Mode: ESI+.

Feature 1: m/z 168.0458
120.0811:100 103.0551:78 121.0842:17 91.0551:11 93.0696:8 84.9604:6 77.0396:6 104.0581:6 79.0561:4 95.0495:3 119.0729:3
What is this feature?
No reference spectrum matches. Formula: undetermined. Fragments with one fitting formula: 103.0551 C8H7+, 93.0696 C7H9+, 91.0551 C7H7+. Eluted at 0.5 min.

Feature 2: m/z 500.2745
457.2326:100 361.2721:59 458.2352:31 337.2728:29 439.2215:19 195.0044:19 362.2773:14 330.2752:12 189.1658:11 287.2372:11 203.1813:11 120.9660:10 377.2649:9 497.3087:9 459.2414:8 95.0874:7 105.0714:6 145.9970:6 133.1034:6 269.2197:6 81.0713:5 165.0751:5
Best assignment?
Likely formula C23H44NO7P ([M+Na]+, ion C23H44NNaO7P+). Class: Glycerophospholipids. A better scan would help confirm this. Confidence 0.91. Eluted at 6.7 min.
Fragment ions: 457.2326 C21H39NaO7P+ (C2H5N lost) | 439.2215 C21H37NaO6P+ (C2H7NO lost) | 361.2721 C21H38NaO3+ | 287.2372 C20H31O+

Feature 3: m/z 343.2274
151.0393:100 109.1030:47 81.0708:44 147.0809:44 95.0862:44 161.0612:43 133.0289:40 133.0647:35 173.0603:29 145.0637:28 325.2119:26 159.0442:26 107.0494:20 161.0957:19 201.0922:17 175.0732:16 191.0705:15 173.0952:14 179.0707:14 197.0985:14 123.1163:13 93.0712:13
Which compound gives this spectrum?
Likely C=CCC=CCC=CCCCCCCCc1cccc(O)c1C(=O)O or a close isomer (C22H30O3, [M+H]+). Confidence 0.87. Eluted at 6.9 min.
Possible structures for C22H30O3 [M+H]+ (probability): C=CCC=CCC=CCCCCCCCc1cccc(O)c1C(=O)O: 0.87 | something else: 0.13
Fragment ions: 201.0922 C13H13O2+ | 191.0705 C11H11O3+ | 179.0707 C10H11O3+ | 173.0603 C11H9O2+ | 161.0957 C11H13O+ | 159.0442 C10H7O2+ | 151.0393 C8H7O3+ | 147.0809 C10H11O+ | 133.0647 C9H9O+ | 133.0289 C8H5O2+ | 123.1163 C9H15+ | 107.0494 C7H7O+ | 95.0862 C7H11+ | 81.0708 C6H9+

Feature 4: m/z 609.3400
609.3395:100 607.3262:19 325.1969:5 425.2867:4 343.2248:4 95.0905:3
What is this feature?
The ion is C34H50NaO8+. Eluted at 8.0 min.

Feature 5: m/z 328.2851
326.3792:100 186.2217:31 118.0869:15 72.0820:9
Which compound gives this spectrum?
Likely formula C19H37NO3 ([M+H]+, ion C19H38NO3+). Some main peaks are unassigned, so the spectrum may be mixed. Eluted at 8.0 min.

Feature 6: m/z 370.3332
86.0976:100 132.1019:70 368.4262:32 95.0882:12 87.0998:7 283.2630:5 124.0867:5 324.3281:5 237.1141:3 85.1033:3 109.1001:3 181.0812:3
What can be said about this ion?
Likely formula C22H43NO3 ([M+H]+, ion C22H44NO3+). A better scan would help confirm this. Confidence 0.78. Eluted at 8.8 min.
Possible structures for C22H43NO3 [M+H]+ (probability): Leu-C16:0, CCCCCCCCCCCCCCCC(=O)NC(CC(C)C)C(=O)O: 0.28 | N-Palmitoyl isoleucine, CCCCCCCCCCCCCCCC(=O)NC(C(=O)O)C(C)CC: 0.07 | something else: 0.65
Fragment ions: 324.3281 C21H42NO+ (CH2O2 lost) | 283.2630 C18H35O2+ (C4H9NO lost) | 132.1019 C6H14NO2+ | 86.0976 C5H12N+

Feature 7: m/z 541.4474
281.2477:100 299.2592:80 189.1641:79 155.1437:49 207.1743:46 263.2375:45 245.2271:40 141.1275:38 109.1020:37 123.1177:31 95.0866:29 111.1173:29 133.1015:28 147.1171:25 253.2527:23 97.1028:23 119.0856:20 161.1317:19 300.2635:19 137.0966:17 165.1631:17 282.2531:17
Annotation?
Likely formula C32H60O6 ([M+H]+, ion C32H61O6+). Confidence 0.86. Eluted at 9.0 min.
Fragment ions: 299.2592 C18H35O3+ | 281.2477 C18H33O2+ | 263.2375 C18H31O+ | 253.2527 C17H33O+ | 245.2271 C18H29+ | 207.1743 C14H23O+ | 189.1641 C14H21+ | 165.1631 C12H21+ | 155.1437 C10H19O+ | 147.1171 C11H15+ | 141.1275 C9H17O+ | 137.0966 C9H13O+ | 133.1015 C10H13+ | 123.1177 C9H15+ | 119.0856 C9H11+ | 111.1173 C8H15+ | 109.1020 C8H13+ | 95.0866 C7H11+

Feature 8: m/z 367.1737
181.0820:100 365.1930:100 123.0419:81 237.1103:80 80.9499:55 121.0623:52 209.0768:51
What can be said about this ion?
Ion formula probably C17H28NaO7+. This spectrum alone may not be enough to confirm it. Eluted at 10.0 min.

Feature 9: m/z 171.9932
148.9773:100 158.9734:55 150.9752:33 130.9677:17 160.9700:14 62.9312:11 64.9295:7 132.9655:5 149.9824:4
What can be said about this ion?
Reads as inorganic or metal-containing ion. Confidence 0.80. Eluted at 13.2 min.

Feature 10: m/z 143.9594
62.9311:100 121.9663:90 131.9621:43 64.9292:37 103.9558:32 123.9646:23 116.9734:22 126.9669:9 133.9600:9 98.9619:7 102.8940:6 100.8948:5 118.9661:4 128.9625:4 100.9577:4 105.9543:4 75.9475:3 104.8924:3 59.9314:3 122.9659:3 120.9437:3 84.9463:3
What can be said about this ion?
Reads as inorganic or metal-containing ion. Confidence 0.80. Eluted at 13.2 min.

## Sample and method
Organism or sample type: Homo sapiens
Instrument: maXis
Preparation in this study: Plasma extracts analysed by reversed-phase C18 LC-MS/MS on a maXis QTOF in positive mode.
Material: blood plasma
Method: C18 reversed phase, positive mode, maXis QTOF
Dataset: ONR - Human-Plasma - QTOF
